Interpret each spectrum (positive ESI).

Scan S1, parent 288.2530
106.086:1.000 (C4H12NO2+)
227.200:0.439 (C14H27O2+)
178.071:0.154
270.242:0.061 (C16H32NO2+)
177.067:0.049
288.253:0.033 (C16H34NO3+ precursor)
-> [M+H]+ of C16H33NO3; probably Lauryl diethanolamide, CCCCCCCCCCCC(=O)N(CCO)CCO or a near isomer. Likely class: Fatty Acyls. It comes off at 6.0 min.
Structure candidates for C16H33NO3 [M+H]+, most likely first: Lauryl diethanolamide, CCCCCCCCCCCC(=O)N(CCO)CCO, p=43%; something else, p=57%

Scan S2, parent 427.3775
111.044:1.000 (C6H7O2+)
129.054:0.708 (C6H9O3+)
101.060:0.597 (C5H9O2+)
269.209:0.061
147.066:0.049 (C6H11O4+)
370.211:0.047
129.970:0.042
237.037:0.038
100.089:0.038
340.253:0.038
236.021:0.037
117.122:0.035
401.353:0.035
116.010:0.034
227.053:0.031
-> Likely formula C26H50O4 ([M+H]+, ion C26H51O4+). It comes off at 6.2 min.
Structure candidates for C26H50O4 [M+H]+, most likely first: bis(8-methylnonyl) hexanedioate, CC(C)CCCCCCCOC(=O)CCCCC(=O)OCCCCCCCC(C)C, p=21%; didecyl hexanedioate, CCCCCCCCCCOC(=O)CCCCC(=O)OCCCCCCCCCC, p=8%; bis(5-methyl-2-propan-2-ylhexyl) hexanedioate, CC(C)CCC(COC(=O)CCCCC(=O)OCC(CCC(C)C)C(C)C)C(C)C, p=3%; something else, p=68%

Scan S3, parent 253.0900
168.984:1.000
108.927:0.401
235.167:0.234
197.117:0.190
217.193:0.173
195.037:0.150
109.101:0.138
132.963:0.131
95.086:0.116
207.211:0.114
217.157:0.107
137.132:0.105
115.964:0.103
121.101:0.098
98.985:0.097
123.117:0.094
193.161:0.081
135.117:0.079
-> By mass alone: 135.117 C10H15+, 123.117 C9H15+, 121.101 C9H13+, 109.101 C8H13+, 95.086 C7H11+. It comes off at 6.7 min.

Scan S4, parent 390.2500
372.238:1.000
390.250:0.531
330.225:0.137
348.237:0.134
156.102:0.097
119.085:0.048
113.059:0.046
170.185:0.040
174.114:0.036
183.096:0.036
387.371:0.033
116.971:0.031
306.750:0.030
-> Not annotated. It comes off at 6.9 min.

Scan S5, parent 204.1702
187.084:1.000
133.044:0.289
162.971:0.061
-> Composition C9H22N3O2+; not identified further. A better scan would help confirm this. Much of the strong signal is not assigned to this ion. It comes off at 7.1 min.

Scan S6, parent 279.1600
149.023:1.000 (C8H5O3+)
261.222:0.173
95.085:0.142 (C7H11+)
109.101:0.116 (C8H13+)
206.917:0.085
261.187:0.083
243.211:0.078
137.131:0.076
121.988:0.075
147.114:0.075
269.081:0.075
-> Likely formula C16H22O4 ([M+H]+, ion C16H23O4+). Likely class: Benzene and substituted derivatives. A better scan would help confirm this. It comes off at 7.1 min.
Structure candidates for C16H22O4 [M+H]+, most likely first: Dibutyl phthalate, CCCCOC(=O)c1ccccc1C(=O)OCCCC, p=30%; Diisobutyl phthalate, CC(C)COC(=O)c1ccccc1C(=O)OCC(C)C, p=4%; something else, p=66%

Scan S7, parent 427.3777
111.044:1.000 (C6H7O2+)
129.055:0.588 (C6H9O3+)
101.060:0.564 (C5H9O2+)
381.829:0.038
402.183:0.037
344.023:0.037
152.063:0.034
-> Likely formula C26H50O4 ([M+H]+, ion C26H51O4+). Likely class: Fatty Acyls. It comes off at 7.2 min.
Structure candidates for C26H50O4 [M+H]+, most likely first: bis(8-methylnonyl) hexanedioate, CC(C)CCCCCCCOC(=O)CCCCC(=O)OCCCCCCCC(C)C, p=21%; didecyl hexanedioate, CCCCCCCCCCOC(=O)CCCCC(=O)OCCCCCCCCCC, p=8%; bis(5-methyl-2-propan-2-ylhexyl) hexanedioate, CC(C)CCC(COC(=O)CCCCC(=O)OCC(CCC(C)C)C(C)C)C(C)C, p=3%; something else, p=68%

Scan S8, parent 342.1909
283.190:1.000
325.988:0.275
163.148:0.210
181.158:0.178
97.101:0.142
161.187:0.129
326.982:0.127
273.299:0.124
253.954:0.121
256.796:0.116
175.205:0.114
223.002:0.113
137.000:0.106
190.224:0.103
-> By mass alone: 163.148 C12H19+, 97.101 C7H13+. Candidate ion formulas, none certain: C17H28NO6+ 0.27. It comes off at 7.3 min.

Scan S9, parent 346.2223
99.044:1.000 (C5H7O2+)
119.085:0.870 (C9H11+)
226.215:0.342
184.888:0.261
91.054:0.261 (C7H7+)
254.247:0.196
170.219:0.176
217.057:0.171
129.828:0.163
116.894:0.160
146.832:0.156
208.205:0.143
-> Tentative composition C17H32NO6+. The call may need more than this one scan. It comes off at 7.9 min.

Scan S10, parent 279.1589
149.023:1.000 (C8H5O3+)
95.086:0.235 (C7H11+)
123.117:0.197 (C9H15+)
109.101:0.181 (C8H13+)
261.223:0.131
137.133:0.125 (C10H17+)
219.057:0.079
121.101:0.079 (C9H13+)
151.148:0.074 (C11H19+)
201.047:0.072
243.212:0.067
135.117:0.067 (C10H15+)
107.085:0.050 (C8H11+)
137.096:0.049 (C9H13O+)
183.856:0.044
133.102:0.044 (C10H13+)
159.117:0.044 (C12H15+)
149.132:0.043 (C11H17+)
-> Likely formula C16H22O4 ([M+H]+, ion C16H23O4+). Likely class: Benzene and substituted derivatives. It comes off at 8.2 min.
Structure candidates for C16H22O4 [M+H]+, most likely first: Dibutyl phthalate, CCCCOC(=O)c1ccccc1C(=O)OCCCC, p=30%; Diisobutyl phthalate, CC(C)COC(=O)c1ccccc1C(=O)OCC(C)C, p=10%; MEHP, CCCCC(CC)COC(=O)c1ccccc1C(=O)O, p=4%; something else, p=56%

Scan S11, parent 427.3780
111.044:1.000 (C6H7O2+)
101.060:0.795 (C5H9O2+)
129.054:0.528 (C6H9O3+)
191.802:0.054
409.234:0.052
346.325:0.050
280.156:0.047
107.137:0.046
252.850:0.043
183.005:0.043
-> Likely formula C26H50O4 ([M+H]+, ion C26H51O4+). It comes off at 8.3 min.
Structure candidates for C26H50O4 [M+H]+, most likely first: bis(8-methylnonyl) hexanedioate, CC(C)CCCCCCCOC(=O)CCCCC(=O)OCCCCCCCC(C)C, p=21%; didecyl hexanedioate, CCCCCCCCCCOC(=O)CCCCC(=O)OCCCCCCCCCC, p=8%; bis(5-methyl-2-propan-2-ylhexyl) hexanedioate, CC(C)CCC(COC(=O)CCCCC(=O)OCC(CCC(C)C)C(C)C)C(C)C, p=3%; something else, p=68%

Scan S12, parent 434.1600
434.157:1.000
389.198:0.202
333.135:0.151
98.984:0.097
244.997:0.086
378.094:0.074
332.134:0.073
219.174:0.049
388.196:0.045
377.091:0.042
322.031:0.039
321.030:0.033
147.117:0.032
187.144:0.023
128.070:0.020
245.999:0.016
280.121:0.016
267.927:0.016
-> By mass alone: 147.117 C11H15+, 128.070 C6H10NO2+. It comes off at 8.6 min.

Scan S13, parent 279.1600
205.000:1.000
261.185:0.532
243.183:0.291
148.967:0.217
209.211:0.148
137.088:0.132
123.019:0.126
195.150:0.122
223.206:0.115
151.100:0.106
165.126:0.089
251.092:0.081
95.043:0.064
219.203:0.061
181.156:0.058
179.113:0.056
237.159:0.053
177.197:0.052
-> Composition C16H23O4+; not identified further. A better scan would help confirm this. Much of the strong signal is not assigned to this ion. It comes off at 9.3 min.

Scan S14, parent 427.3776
111.044:1.000 (C6H7O2+)
129.054:0.639 (C6H9O3+)
101.060:0.501 (C5H9O2+)
269.210:0.058 (C16H29O3+)
147.064:0.055
357.910:0.044
262.867:0.039
261.232:0.039
233.203:0.038
299.775:0.038
-> Likely formula C26H50O4 ([M+H]+, ion C26H51O4+). Likely class: Fatty Acyls. It comes off at 9.4 min.
Structure candidates for C26H50O4 [M+H]+, most likely first: bis(8-methylnonyl) hexanedioate, CC(C)CCCCCCCOC(=O)CCCCC(=O)OCCCCCCCC(C)C, p=21%; didecyl hexanedioate, CCCCCCCCCCOC(=O)CCCCC(=O)OCCCCCCCCCC, p=8%; bis(5-methyl-2-propan-2-ylhexyl) hexanedioate, CC(C)CCC(COC(=O)CCCCC(=O)OCC(CCC(C)C)C(C)C)C(C)C, p=3%; something else, p=68%

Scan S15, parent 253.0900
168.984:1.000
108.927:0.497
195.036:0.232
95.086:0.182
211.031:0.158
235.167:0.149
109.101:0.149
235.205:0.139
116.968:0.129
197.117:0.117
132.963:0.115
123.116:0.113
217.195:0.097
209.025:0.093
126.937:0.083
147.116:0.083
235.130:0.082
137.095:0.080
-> By mass alone: 123.116 C9H15+, 109.101 C8H13+, 95.086 C7H11+. It comes off at 9.9 min.

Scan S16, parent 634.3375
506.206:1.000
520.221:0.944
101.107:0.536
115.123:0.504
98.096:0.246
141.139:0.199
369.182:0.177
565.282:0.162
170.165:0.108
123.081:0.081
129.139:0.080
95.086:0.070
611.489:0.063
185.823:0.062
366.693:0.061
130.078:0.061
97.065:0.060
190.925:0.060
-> By mass alone: 170.165 C9H20N3+, 141.139 C8H17N2+, 129.139 C7H17N2+, 115.123 C6H15N2+, 101.107 C5H13N2+, 98.096 C6H12N+, 97.065 C6H9O+, 95.086 C7H11+. It comes off at 10.1 min.

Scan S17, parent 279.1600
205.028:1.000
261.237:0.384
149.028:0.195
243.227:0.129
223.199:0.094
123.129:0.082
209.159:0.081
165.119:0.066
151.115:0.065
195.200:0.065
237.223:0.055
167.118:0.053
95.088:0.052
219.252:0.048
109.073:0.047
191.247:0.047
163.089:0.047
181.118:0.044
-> Composition C16H23O4+; not identified further. A better scan would help confirm this. Much of the strong signal is not assigned to this ion. It comes off at 10.4 min.

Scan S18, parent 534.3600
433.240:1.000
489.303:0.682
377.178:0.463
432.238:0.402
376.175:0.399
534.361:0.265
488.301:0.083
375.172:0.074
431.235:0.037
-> Neutral losses: C2H7N to 489.303. Candidate ion formulas, none certain: C31H52NO4S+ 0.21. It comes off at 10.4 min.

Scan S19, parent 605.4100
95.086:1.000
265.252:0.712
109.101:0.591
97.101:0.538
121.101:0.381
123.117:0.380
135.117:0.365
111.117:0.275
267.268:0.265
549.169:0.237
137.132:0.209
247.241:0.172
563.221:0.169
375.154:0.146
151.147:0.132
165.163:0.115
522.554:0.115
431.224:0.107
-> By mass alone: 165.163 C12H21+, 137.132 C10H17+, 135.117 C10H15+, 123.117 C9H15+, 121.101 C9H13+, 111.117 C8H15+, 109.101 C8H13+, 97.101 C7H13+, 95.086 C7H11+. Candidate ion formulas, none certain: C39H58O3P+ 0.10. It comes off at 10.7 min.

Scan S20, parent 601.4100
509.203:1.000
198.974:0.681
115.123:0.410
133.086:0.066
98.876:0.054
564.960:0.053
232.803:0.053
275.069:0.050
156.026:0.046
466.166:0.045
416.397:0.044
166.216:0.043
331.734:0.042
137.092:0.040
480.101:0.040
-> By mass alone: 133.086 C6H13O3+, 115.123 C6H15N2+. It comes off at 11.7 min.

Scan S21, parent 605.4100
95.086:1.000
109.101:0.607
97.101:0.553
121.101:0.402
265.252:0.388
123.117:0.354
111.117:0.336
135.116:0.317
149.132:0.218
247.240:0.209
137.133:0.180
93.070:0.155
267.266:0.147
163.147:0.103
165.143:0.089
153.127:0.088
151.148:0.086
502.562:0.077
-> By mass alone: 153.127 C10H17O+, 151.148 C11H19+, 149.132 C11H17+, 137.133 C10H17+, 135.116 C10H15+, 123.117 C9H15+, 121.101 C9H13+, 111.117 C8H15+, 109.101 C8H13+, 97.101 C7H13+, 95.086 C7H11+, 93.070 C7H9+. It comes off at 11.8 min.

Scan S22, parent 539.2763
311.237:1.000 (C22H31O+)
155.010:0.647 (C3H8O5P+)
539.276:0.613 (C28H44O8P+ precursor)
293.226:0.540 (C22H29+)
385.274:0.534 (C25H37O3+)
269.226:0.254 (C20H29+)
213.164:0.132 (C16H21+)
229.047:0.129 (C6H14O7P+)
283.242:0.108 (C21H31+)
149.045:0.106 (C5H9O5+)
465.240:0.103 (C25H38O6P+)
227.179:0.100 (C17H23+)
98.984:0.092 (H4O4P+)
283.048:0.088
418.035:0.087
301.059:0.084
300.061:0.082
199.148:0.079 (C15H19+)
-> Tentative composition C28H44O8P+. Another ion of the same compound would help confirm this. It comes off at 11.8 min.

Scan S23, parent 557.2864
311.237:1.000 (C22H31O+)
385.273:0.864 (C25H37O3+)
557.288:0.620 (C28H46O9P+ precursor)
293.226:0.463 (C22H29+)
403.283:0.391 (C25H39O4+)
173.021:0.355 (C3H10O6P+)
247.057:0.245 (C6H16O8P+)
98.984:0.180 (H4O4P+)
155.010:0.159 (C3H8O5P+)
269.227:0.136 (C20H29+)
367.263:0.136 (C25H35O2+)
213.163:0.134 (C16H21+)
283.241:0.132 (C21H31+)
465.240:0.116 (C25H38O6P+)
227.178:0.114
129.054:0.108 (C6H9O3+)
133.086:0.099 (C6H13O3+)
329.246:0.072 (C22H33O2+)
-> Probably LPG 22:6, C28H45O9P, as [M+H]+. It comes off at 11.8 min.

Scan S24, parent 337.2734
337.273:1.000 (C21H37O3+ precursor)
95.086:0.361 (C7H11+)
109.101:0.250 (C8H13+)
123.117:0.150 (C9H15+)
121.101:0.124 (C9H13+)
97.101:0.099 (C7H13+)
147.117:0.087 (C11H15+)
161.132:0.083 (C12H17+)
93.070:0.082 (C7H9+)
137.133:0.081 (C10H17+)
135.117:0.078 (C10H15+)
133.101:0.075 (C10H13+)
107.085:0.072 (C8H11+)
119.086:0.066 (C9H11+)
149.132:0.049 (C11H17+)
175.148:0.045 (C13H19+)
263.237:0.041 (C18H31O+)
111.117:0.040 (C8H15+)
-> Probably MG 18:2, C21H38O4, as [M+H-H2O]+. It comes off at 11.9 min.

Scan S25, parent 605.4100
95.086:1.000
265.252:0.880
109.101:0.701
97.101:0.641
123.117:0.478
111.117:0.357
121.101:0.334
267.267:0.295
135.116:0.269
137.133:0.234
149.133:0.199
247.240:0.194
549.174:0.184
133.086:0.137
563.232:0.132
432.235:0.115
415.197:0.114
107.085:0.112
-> By mass alone: 149.133 C11H17+, 137.133 C10H17+, 135.116 C10H15+, 133.086 C6H13O3+, 123.117 C9H15+, 121.101 C9H13+, 111.117 C8H15+, 109.101 C8H13+, 97.101 C7H13+, 95.086 C7H11+. It comes off at 12.9 min.

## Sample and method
Organism or sample type: Mus musculus
Acquired on: LTQ Orbitrap Velos
Sample metadata: time: 7 days; material: lung; method: lipidomics LC-MS/MS positive mode, LTQ Orbitrap Velos
Data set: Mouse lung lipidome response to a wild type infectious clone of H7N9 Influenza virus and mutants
